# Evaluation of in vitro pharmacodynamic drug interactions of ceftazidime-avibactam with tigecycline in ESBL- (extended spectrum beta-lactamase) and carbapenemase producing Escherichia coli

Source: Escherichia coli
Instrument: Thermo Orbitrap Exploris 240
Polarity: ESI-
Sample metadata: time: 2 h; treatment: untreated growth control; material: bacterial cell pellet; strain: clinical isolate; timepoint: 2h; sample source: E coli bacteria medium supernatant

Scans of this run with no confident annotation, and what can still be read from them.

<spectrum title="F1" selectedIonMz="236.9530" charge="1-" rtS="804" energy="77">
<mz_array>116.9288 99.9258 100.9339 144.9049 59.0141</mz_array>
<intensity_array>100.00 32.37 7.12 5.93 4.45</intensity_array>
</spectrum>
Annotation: Likely inorganic or metal-containing ion. This scan alone may not settle the call.

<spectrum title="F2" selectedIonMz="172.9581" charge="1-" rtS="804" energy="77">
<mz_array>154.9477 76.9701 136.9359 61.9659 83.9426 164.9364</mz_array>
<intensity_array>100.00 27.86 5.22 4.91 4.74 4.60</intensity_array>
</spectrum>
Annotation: Ion formula probably C2H5O5S2-. This scan alone may not settle the call.
Peak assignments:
  154.9477 C2H3O4S2- (loss of H2O)
  76.9701 CHO2S- (loss of CH4O3S)

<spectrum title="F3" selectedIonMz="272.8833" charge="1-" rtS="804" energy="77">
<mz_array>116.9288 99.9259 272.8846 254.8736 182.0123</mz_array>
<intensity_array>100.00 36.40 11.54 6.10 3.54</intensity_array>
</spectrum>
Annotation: Likely inorganic or metal-containing ion. This scan alone may not settle the call.

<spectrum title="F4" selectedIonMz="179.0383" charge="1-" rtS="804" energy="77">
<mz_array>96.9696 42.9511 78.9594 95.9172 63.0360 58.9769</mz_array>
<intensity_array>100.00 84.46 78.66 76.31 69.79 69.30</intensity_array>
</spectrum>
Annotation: Likely inorganic or metal-containing ion.

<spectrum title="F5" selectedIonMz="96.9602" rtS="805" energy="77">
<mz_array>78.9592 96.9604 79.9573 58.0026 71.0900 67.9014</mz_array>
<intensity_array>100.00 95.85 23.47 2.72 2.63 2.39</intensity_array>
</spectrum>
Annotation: Likely inorganic or metal-containing ion. The spectrum may be mixed.

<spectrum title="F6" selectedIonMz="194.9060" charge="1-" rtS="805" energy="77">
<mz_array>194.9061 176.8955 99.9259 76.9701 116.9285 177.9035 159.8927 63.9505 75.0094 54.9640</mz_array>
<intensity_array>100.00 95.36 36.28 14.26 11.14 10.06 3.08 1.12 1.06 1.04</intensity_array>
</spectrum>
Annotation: Likely inorganic or metal-containing ion.

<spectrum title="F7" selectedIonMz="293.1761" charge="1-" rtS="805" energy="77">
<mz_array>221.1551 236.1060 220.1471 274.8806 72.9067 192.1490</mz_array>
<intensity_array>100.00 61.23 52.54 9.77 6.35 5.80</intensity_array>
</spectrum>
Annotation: Ranked ion formulas (unconfirmed): C17H25O4- 0.89. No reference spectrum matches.

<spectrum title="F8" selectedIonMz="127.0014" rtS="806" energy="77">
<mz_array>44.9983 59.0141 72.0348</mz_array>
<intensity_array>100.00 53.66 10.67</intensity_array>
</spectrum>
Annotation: Probably not a sample metabolite as such: salt cluster ion, C3H4O4Na-. This scan alone may not settle the call.

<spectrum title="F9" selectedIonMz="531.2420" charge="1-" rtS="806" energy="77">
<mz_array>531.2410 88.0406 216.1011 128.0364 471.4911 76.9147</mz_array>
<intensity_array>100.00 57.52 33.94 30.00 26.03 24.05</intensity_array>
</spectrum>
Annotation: C21H35N6O10-; most likely C21H36N6O10 as [M-H]-. No structure assigned. Class: Carboxylic acids and derivatives. This scan alone may not settle the call.
Peak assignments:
  531.2410 precursor
  128.0364 C5H6NO3-
  88.0406 C3H6NO2-
Ranked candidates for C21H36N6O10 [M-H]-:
  CC(N)C(=O)NC(CCC(=O)NC(CCCC(N)C(=O)O)C(=O)NC(C)C(=O)NC(C)C(=O)O)C(=O)O (0.15)
  not listed (0.85)

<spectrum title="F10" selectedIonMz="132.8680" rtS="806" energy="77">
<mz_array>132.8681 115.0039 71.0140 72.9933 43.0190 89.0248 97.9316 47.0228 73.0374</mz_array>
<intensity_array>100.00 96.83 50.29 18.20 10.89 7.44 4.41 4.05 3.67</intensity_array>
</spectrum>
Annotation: Formula: undetermined. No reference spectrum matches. The spectrum may be mixed.

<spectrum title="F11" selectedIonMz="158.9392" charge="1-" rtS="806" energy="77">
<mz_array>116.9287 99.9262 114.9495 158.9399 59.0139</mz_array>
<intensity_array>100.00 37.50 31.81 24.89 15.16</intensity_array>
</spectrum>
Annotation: Likely inorganic or metal-containing ion.

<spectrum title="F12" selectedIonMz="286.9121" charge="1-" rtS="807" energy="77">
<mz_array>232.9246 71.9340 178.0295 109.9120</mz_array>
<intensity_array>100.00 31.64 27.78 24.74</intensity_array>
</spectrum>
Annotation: Likely inorganic or metal-containing ion.

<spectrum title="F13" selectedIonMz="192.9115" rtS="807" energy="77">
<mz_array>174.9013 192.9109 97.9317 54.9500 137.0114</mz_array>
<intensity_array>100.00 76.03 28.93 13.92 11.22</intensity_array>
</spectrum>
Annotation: Likely inorganic or metal-containing ion. This scan alone may not settle the call.

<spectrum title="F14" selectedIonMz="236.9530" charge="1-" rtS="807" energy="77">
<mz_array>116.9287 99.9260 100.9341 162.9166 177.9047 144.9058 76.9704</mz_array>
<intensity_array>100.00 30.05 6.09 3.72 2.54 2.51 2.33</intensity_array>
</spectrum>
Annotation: Likely inorganic or metal-containing ion. This scan alone may not settle the call.

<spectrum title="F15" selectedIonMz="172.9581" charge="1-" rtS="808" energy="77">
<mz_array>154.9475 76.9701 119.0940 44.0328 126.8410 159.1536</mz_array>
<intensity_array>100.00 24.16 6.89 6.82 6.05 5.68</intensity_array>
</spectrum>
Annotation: Likely inorganic or metal-containing ion.
